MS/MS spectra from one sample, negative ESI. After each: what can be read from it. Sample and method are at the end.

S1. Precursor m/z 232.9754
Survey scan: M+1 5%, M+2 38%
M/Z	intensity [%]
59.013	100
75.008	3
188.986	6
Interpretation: Low-mass fragments fit 59.013 C2H3O2-. Formula candidates: C7H5O7S- (score 0.52, explains 86%). If right, neutral C7H6O7S, [M-H]-. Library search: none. RT = 38.2 min

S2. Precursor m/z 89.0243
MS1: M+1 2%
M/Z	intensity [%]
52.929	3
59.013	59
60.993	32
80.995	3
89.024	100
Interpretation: Best ion formula, uncertain: C3H5O3-. Estimated probability 0.73. RT = 38.3 min.
Peak formulas, by exact mass: 89.024 C3H5O3- (precursor); 60.993 CHO3-; 59.013 C2H3O2-

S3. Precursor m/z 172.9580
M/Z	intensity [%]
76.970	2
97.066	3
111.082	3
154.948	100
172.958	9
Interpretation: Reads as inorganic or metal-containing ion. Estimated probability 0.80. RT = 38.3 min

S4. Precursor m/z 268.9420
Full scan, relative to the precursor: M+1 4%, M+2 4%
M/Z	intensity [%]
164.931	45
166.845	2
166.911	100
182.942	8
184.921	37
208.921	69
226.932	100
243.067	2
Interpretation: Reads as inorganic or metal-containing ion. Estimated probability 0.80. RT = 38.3 min

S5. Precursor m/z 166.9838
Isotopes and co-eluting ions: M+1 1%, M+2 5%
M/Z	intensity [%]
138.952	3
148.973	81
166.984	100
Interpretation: Reads as iron adduct ion (FeC3H11O2S-). A better scan would help confirm this. Estimated probability 0.80. RT = 38.3 min

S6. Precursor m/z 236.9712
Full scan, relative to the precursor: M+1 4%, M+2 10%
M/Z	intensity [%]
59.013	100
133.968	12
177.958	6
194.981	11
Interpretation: Low-mass fragments fit 59.013 C2H3O2-. Formula candidates: C6H5O8S- (score 0.71, explains 67%). If right, neutral C6H6O8S, [M-H]-. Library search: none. RT = 38.4 min

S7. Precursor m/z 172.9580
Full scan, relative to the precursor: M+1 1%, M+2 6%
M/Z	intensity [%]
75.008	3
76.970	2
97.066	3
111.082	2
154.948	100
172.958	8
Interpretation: Reads as inorganic or metal-containing ion. Estimated probability 0.80. RT = 38.4 min

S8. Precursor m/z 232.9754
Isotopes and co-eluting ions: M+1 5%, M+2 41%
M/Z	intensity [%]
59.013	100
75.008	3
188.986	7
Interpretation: Low-mass fragments fit 59.013 C2H3O2-. Formula candidates: C7H5O7S- (score 0.41, explains 81%). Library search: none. RT = 38.5 min

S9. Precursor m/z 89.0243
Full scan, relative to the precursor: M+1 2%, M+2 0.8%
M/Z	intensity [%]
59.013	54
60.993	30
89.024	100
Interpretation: Ion C3H5O3-, likely [M-H]- of C3H6O3; structure open. Estimated probability 0.89. RT = 38.5 min.
Peak formulas, by exact mass: 89.024 C3H5O3- (precursor); 60.993 CHO3-; 59.013 C2H3O2-
Candidates for C3H6O3 [M-H]-, with the chance of each: 3-hydroxypropionic acid, O=C(O)CCO, p=0.49; Dihydroxyacetone, O=C(CO)CO, p=0.14; oxetane-2,2-diol, OC1(O)CCO1, p=0.03; not listed, p=0.34

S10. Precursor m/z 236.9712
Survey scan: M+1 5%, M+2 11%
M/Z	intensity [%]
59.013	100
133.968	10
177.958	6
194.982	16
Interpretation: Low-mass fragments fit 59.013 C2H3O2-. Formula candidates: C6H5O8S- (score 0.75, explains 60%). If right, neutral C6H6O8S, [M-H]-. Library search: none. RT = 38.5 min

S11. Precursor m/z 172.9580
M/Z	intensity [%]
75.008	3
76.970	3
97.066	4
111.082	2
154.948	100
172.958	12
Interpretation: Reads as inorganic or metal-containing ion. Estimated probability 0.80. RT = 38.6 min

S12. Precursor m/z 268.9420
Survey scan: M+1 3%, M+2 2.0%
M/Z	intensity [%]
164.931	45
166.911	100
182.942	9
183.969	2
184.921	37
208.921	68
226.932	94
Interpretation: Reads as inorganic or metal-containing ion. Estimated probability 0.80. RT = 38.6 min

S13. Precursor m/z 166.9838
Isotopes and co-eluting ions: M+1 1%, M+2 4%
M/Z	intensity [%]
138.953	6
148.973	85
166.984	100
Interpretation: Reads as iron adduct ion (FeC3H11O2S-). A better scan would help confirm this. Estimated probability 0.80. RT = 38.6 min

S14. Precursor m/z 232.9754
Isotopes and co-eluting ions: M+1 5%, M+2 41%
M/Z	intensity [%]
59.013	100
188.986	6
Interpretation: Low-mass fragments fit 59.013 C2H3O2-. Formula candidates: C7H5O7S- (score 0.61, explains 87%). If right, neutral C7H6O7S, [M-H]-. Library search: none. RT = 38.6 min

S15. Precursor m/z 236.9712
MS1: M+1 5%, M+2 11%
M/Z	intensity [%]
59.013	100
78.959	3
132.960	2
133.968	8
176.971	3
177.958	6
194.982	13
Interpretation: Low-mass fragments fit 59.013 C2H3O2-. Formula candidates: C6H5O8S- (score 0.66, explains 56%). If right, neutral C6H6O8S, [M-H]-. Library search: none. RT = 38.6 min

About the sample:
Species: Mus musculus
Mass spectrometer: Thermo Exactive Plus Orbitrap
This injection: treatment: LPS; time: 9 h; genotype: wild type; method: HILIC, negative mode; material: bone marrow-derived macrophages; chromatography: HILIC; XBridge BEH Amide (150 x 2.1mm, 2.5um)
Project: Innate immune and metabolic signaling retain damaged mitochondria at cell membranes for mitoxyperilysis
